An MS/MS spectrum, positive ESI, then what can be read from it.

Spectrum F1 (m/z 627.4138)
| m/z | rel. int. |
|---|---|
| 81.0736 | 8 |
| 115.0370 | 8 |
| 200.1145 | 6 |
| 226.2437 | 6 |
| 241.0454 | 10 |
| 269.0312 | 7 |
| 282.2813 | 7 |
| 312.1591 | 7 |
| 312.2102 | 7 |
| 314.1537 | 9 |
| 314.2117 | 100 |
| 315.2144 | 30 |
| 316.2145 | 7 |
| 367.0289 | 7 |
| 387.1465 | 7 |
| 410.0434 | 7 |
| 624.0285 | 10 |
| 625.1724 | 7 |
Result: Ion formula probably C40H55N2O4+. This ion alone may not settle the call. RT 396 s.
Fragment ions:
- 314.2117 C20H28NO2+
- 314.1537 C22H20NO+
- 312.1591 C19H22NO3+
- 282.2813 C18H36NO+

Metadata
Source given for the study: Homo sapiens
Acquired on: maXis
Preparation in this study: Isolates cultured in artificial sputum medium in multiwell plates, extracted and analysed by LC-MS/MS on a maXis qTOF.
This injection: material: culture; medium: artificial sputum medium
Title: CF Strains ASM Media
